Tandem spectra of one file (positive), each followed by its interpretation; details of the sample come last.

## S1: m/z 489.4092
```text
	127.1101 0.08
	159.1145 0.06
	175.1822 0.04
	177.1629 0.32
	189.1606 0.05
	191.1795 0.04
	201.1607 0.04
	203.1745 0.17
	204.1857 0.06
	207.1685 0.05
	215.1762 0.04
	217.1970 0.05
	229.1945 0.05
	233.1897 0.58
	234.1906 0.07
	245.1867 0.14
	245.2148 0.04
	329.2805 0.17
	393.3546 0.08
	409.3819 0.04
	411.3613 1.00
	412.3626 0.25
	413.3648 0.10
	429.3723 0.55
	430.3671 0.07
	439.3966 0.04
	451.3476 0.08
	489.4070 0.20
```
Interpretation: Precursor loses C6H6 to 411.3613. Tentative formulas, best first: C30H53N2O3+ (score 0.10, explains 93%). Elutes at 681 s.

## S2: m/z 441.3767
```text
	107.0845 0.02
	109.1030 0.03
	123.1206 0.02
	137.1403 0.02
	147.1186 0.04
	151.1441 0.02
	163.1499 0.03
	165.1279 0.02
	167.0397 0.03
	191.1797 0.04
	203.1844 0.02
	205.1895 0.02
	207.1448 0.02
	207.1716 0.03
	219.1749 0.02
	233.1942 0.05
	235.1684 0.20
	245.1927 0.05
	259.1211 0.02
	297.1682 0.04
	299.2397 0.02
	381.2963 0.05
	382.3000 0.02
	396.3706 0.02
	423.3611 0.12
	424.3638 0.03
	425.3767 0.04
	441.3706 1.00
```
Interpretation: Ion formula C30H49O2+; adduct and structure open. A better scan would help confirm this. Elutes at 702 s.

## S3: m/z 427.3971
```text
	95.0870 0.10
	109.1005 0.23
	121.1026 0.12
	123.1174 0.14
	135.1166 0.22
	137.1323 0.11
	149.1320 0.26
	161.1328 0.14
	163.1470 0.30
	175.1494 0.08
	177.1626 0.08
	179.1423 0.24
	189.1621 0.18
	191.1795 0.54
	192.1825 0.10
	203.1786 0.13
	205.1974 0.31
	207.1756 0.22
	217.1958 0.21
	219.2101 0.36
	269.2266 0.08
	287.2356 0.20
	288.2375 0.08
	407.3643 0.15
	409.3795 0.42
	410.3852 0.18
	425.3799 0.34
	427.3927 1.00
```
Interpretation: Likely formula C30H50O ([M+H]+, ion C30H51O+). Class: Prenol lipids. (p = 0.86). Elutes at 646 s.
Annotated peaks: 95.0870 = C7H11+; 109.1005 = C8H13+; 123.1174 = C9H15+; 135.1166 = C10H15+; 137.1323 = C10H17+; 161.1328 = C12H17+; 163.1470 = C12H19+; 175.1494 = C13H19+; 177.1626 = C13H21+; 179.1423 = C12H19O+; 189.1621 = C14H21+; 191.1795 = C14H23+; 203.1786 = C15H23+; 207.1756 = C14H23O+; 217.1958 = C16H25+; 219.2101 = C16H27+; 269.2266 = C20H29+; 287.2356 = C20H31O+; 409.3795 = C30H49+ (H2O lost); 427.3927 = precursor

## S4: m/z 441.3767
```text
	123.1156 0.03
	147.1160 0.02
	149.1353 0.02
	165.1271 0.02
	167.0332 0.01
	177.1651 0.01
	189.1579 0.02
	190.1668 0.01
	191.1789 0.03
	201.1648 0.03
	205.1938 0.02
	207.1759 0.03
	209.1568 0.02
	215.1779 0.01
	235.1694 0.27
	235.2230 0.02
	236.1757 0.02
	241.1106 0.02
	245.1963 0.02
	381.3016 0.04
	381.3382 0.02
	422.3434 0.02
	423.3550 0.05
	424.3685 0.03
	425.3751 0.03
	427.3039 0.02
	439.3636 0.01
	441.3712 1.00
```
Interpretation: Best ion formula, uncertain: C30H49O2+. A better scan would help confirm this. (p = 0.88). Elutes at 705 s.
Annotated peaks: 123.1156 = C9H15+; 147.1160 = C11H15+; 165.1271 = C11H17O+; 177.1651 = C13H21+; 191.1789 = C14H23+; 201.1648 = C15H21+; 205.1938 = C15H25+; 207.1759 = C14H23O+; 215.1779 = C16H23+; 235.1694 = C15H23O2+; 441.3712 = precursor

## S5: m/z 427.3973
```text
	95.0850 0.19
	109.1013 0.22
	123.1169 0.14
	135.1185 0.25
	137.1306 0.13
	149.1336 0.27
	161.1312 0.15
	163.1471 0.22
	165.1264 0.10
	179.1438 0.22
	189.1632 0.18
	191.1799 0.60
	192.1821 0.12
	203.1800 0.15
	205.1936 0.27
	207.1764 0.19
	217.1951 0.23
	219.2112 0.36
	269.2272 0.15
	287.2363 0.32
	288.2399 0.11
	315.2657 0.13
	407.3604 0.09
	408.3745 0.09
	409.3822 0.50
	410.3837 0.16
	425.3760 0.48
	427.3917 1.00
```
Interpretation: Likely formula C30H50O ([M+H]+, ion C30H51O+). Class: Prenol lipids. (p = 0.84). Elutes at 643 s.
Annotated peaks: 95.0850 = C7H11+; 109.1013 = C8H13+; 123.1169 = C9H15+; 137.1306 = C10H17+; 161.1312 = C12H17+; 163.1471 = C12H19+; 165.1264 = C11H17O+; 179.1438 = C12H19O+; 189.1632 = C14H21+; 191.1799 = C14H23+; 203.1800 = C15H23+; 205.1936 = C15H25+; 217.1951 = C16H25+; 219.2112 = C16H27+; 269.2272 = C20H29+; 287.2363 = C20H31O+; 315.2657 = C22H35O+; 409.3822 = C30H49+ (H2O lost); 427.3917 = precursor

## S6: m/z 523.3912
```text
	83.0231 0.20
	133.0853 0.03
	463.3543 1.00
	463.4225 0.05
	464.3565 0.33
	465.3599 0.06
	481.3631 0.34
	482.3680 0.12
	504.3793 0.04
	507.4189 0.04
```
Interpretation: Fragments with one fitting formula: 83.0231 C3H3N2O+. Tentative formulas, best first: C30H55N2O3S+ (score 0.15, explains 87%). Elutes at 686 s.

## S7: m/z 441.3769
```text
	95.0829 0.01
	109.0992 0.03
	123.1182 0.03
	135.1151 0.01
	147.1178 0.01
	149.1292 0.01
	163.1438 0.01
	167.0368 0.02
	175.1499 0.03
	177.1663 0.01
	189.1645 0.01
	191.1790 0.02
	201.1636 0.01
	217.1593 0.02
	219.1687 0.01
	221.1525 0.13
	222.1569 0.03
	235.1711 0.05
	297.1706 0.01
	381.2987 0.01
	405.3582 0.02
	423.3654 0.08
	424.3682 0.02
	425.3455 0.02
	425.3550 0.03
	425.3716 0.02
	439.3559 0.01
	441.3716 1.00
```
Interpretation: Likely formula C30H48O2 ([M+H]+, ion C30H49O2+). (p = 0.83). Elutes at 709 s.
Annotated peaks: 109.0992 = C8H13+; 123.1182 = C9H15+; 135.1151 = C10H15+; 147.1178 = C11H15+; 175.1499 = C13H19+; 189.1645 = C14H21+; 191.1790 = C14H23+; 201.1636 = C15H21+; 217.1593 = C15H21O+; 221.1525 = C14H21O2+; 235.1711 = C15H23O2+; 423.3654 = C30H47O+ (H2O lost); 425.3455 = C29H45O2+ (CH4 lost); 441.3716 = precursor

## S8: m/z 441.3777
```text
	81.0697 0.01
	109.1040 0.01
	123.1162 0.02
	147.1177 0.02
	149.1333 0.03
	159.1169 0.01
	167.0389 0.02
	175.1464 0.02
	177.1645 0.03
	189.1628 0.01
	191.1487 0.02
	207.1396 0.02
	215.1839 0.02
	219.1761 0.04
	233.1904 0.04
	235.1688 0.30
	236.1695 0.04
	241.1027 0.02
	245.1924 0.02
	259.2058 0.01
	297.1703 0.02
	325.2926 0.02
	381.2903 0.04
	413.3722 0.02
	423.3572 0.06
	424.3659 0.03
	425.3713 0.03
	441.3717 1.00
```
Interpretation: Best ion formula, uncertain: C30H49O2+. A better scan would help confirm this. (p = 0.72). Elutes at 704 s.
Annotated peaks: 81.0697 = C6H9+; 123.1162 = C9H15+; 147.1177 = C11H15+; 159.1169 = C12H15+; 175.1464 = C13H19+; 177.1645 = C13H21+; 189.1628 = C14H21+; 207.1396 = C13H19O2+; 219.1761 = C15H23O+; 233.1904 = C16H25O+; 235.1688 = C15H23O2+; 245.1924 = C17H25O+; 259.2058 = C18H27O+; 413.3722 = C29H49O+ (CO lost); 423.3572 = C30H47O+ (H2O lost); 441.3717 = precursor

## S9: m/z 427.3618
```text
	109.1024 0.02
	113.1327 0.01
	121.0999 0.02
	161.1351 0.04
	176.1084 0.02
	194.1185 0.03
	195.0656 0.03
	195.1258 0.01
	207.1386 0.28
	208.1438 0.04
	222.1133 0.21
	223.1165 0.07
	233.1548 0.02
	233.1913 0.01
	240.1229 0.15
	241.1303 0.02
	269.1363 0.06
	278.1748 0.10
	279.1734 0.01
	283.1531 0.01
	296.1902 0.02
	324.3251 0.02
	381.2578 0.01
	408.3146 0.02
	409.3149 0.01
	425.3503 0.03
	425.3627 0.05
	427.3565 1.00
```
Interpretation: Best ion formula, uncertain: C29H47O2+. A better scan would help confirm this. Elutes at 628 s.

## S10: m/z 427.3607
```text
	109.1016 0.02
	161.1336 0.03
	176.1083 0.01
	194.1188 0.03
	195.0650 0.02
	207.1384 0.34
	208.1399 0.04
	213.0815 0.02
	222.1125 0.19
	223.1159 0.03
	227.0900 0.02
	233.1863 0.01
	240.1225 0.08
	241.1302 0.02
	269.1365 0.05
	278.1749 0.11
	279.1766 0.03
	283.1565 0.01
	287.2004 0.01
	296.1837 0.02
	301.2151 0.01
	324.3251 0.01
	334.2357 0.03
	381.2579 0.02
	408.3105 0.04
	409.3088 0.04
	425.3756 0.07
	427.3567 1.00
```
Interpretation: Best ion formula, uncertain: C29H47O2+. A better scan would help confirm this. Elutes at 631 s.

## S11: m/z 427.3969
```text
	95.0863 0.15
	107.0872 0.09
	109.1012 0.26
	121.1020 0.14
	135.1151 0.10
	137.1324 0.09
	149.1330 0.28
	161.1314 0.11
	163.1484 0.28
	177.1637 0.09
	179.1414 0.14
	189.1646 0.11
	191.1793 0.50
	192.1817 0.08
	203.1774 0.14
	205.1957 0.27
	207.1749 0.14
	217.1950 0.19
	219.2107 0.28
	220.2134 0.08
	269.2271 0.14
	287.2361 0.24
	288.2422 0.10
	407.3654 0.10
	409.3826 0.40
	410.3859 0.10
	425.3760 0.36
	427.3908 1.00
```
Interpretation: Likely formula C30H50O ([M+H]+, ion C30H51O+). Class: Prenol lipids. (p = 0.85). Elutes at 645 s.
Annotated peaks: 95.0863 = C7H11+; 107.0872 = C8H11+; 109.1012 = C8H13+; 135.1151 = C10H15+; 137.1324 = C10H17+; 161.1314 = C12H17+; 163.1484 = C12H19+; 177.1637 = C13H21+; 179.1414 = C12H19O+; 189.1646 = C14H21+; 191.1793 = C14H23+; 203.1774 = C15H23+; 205.1957 = C15H25+; 207.1749 = C14H23O+; 217.1950 = C16H25+; 219.2107 = C16H27+; 269.2271 = C20H29+; 287.2361 = C20H31O+; 409.3826 = C30H49+ (H2O lost); 427.3908 = precursor

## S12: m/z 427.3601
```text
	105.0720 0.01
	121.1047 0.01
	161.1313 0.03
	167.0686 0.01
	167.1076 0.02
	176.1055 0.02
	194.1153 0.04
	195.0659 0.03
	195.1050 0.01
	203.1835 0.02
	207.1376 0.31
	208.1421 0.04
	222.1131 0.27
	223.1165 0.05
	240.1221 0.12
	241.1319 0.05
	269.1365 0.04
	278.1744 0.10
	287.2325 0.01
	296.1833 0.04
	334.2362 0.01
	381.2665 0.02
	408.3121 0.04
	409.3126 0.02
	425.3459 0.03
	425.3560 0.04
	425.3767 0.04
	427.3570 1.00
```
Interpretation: Best ion formula, uncertain: C29H47O2+. A better scan would help confirm this. Elutes at 629 s.

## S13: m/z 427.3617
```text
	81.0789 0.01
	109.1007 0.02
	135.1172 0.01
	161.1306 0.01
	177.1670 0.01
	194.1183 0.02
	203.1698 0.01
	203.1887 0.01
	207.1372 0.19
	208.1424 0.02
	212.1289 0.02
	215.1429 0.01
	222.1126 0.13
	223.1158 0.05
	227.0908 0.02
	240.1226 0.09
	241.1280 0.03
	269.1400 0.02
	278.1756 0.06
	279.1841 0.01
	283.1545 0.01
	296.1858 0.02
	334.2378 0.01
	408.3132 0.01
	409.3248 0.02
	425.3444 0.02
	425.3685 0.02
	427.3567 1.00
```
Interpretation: Best ion formula, uncertain: C29H47O2+. A better scan would help confirm this. Elutes at 627 s.

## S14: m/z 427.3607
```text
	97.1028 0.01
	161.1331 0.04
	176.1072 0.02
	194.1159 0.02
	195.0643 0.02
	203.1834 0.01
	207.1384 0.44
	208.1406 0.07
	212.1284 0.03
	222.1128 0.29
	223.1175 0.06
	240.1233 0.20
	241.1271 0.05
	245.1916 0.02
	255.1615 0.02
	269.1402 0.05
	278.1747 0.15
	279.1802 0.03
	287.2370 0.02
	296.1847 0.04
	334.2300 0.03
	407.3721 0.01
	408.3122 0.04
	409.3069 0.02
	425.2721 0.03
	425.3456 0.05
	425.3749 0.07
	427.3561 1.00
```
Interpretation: Best ion formula, uncertain: C29H47O2+. A better scan would help confirm this. Elutes at 630 s.

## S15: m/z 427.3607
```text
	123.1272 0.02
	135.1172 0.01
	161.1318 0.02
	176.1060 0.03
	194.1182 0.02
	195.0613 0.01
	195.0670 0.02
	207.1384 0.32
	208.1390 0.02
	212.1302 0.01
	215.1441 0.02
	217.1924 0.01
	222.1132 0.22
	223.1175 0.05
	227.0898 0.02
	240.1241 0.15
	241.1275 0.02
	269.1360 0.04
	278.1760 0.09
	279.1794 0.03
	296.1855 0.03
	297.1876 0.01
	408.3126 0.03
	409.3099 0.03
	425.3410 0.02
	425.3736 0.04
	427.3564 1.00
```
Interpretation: Best ion formula, uncertain: C29H47O2+. A better scan would help confirm this. Elutes at 629 s.

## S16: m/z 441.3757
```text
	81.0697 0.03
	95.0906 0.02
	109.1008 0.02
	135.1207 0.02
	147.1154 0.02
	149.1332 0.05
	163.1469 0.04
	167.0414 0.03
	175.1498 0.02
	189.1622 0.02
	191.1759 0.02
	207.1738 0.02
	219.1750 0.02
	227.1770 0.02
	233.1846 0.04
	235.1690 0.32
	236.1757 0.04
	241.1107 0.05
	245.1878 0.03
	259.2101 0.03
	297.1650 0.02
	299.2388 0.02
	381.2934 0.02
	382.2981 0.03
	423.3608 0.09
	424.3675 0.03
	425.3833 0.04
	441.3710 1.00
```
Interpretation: Likely formula C30H48O2 ([M+H]+, ion C30H49O2+). A better scan would help confirm this. (p = 0.80). Elutes at 703 s.
Annotated peaks: 81.0697 = C6H9+; 109.1008 = C8H13+; 147.1154 = C11H15+; 163.1469 = C12H19+; 175.1498 = C13H19+; 189.1622 = C14H21+; 207.1738 = C14H23O+; 219.1750 = C15H23O+; 227.1770 = C17H23+; 235.1690 = C15H23O2+; 245.1878 = C17H25O+; 299.2388 = C21H31O+; 423.3608 = C30H47O+ (H2O lost); 441.3710 = precursor

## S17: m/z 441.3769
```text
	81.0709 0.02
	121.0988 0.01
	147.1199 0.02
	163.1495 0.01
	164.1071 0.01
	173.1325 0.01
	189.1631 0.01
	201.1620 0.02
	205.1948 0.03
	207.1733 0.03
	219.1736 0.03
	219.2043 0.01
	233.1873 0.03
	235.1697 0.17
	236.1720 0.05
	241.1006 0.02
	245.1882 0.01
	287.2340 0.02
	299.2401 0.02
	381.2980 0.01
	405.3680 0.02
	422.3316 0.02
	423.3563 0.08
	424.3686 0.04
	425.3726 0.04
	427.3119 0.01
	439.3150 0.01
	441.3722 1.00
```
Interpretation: Ion formula C30H49O2+; adduct and structure open. Class: Prenol lipids. A better scan would help confirm this. (p = 0.93). Elutes at 705 s.
Annotated peaks: 81.0709 = C6H9+; 163.1495 = C12H19+; 173.1325 = C13H17+; 189.1631 = C14H21+; 201.1620 = C15H21+; 205.1948 = C15H25+; 207.1733 = C14H23O+; 219.1736 = C15H23O+; 233.1873 = C16H25O+; 235.1697 = C15H23O2+; 245.1882 = C17H25O+; 287.2340 = C20H31O+; 423.3563 = C30H47O+ (H2O lost); 441.3722 = precursor

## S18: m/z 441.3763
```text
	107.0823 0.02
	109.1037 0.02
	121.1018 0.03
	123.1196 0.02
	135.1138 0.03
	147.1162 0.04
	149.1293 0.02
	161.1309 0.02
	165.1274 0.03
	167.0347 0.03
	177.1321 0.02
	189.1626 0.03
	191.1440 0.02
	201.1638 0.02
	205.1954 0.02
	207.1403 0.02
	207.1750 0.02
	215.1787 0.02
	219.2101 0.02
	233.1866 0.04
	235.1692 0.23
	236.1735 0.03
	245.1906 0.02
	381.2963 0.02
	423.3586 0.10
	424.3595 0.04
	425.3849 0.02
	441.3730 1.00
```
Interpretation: Best ion formula, uncertain: C30H49O2+. (p = 0.55). Elutes at 703 s.
Annotated peaks: 147.1162 = C11H15+; 161.1309 = C12H17+; 165.1274 = C11H17O+; 189.1626 = C14H21+; 191.1440 = C13H19O+; 201.1638 = C15H21+; 205.1954 = C15H25+; 207.1750 = C14H23O+; 215.1787 = C16H23+; 219.2101 = C16H27+; 235.1692 = C15H23O2+; 245.1906 = C17H25O+; 423.3586 = C30H47O+ (H2O lost); 441.3730 = precursor
Ranked candidates for C30H48O2 [M+H]+: 11-oxo-alpha-amyrin, CC1CCC2(C)CCC3(C)C(=CC(=O)C4C5(C)CCC(O)C(C)(C)C5CCC43C)C2C1C, p=0.14; not listed, p=0.86

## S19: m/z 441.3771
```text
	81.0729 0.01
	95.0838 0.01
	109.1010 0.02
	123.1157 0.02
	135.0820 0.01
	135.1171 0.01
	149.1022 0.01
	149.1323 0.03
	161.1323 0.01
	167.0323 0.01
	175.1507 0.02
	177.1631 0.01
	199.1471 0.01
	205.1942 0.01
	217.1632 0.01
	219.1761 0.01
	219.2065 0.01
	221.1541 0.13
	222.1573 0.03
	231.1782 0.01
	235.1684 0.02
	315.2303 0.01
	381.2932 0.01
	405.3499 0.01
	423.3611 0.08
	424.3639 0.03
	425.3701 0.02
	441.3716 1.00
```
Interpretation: Likely formula C30H48O2 ([M+H]+, ion C30H49O2+). (p = 0.83). Elutes at 710 s.
Annotated peaks: 95.0838 = C7H11+; 109.1010 = C8H13+; 123.1157 = C9H15+; 135.0820 = C9H11O+; 135.1171 = C10H15+; 161.1323 = C12H17+; 177.1631 = C13H21+; 199.1471 = C15H19+; 205.1942 = C15H25+; 219.1761 = C15H23O+; 221.1541 = C14H21O2+; 235.1684 = C15H23O2+; 315.2303 = C21H31O2+; 405.3499 = C30H45+ (2 H2O lost); 423.3611 = C30H47O+ (H2O lost); 441.3716 = precursor

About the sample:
Source given for the study: eudicotyledons
Instrument: Maxis II q-TOF
Preparation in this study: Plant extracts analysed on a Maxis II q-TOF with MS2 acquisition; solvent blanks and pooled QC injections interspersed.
Material: stem
Dataset: Various plant parts
MassIVE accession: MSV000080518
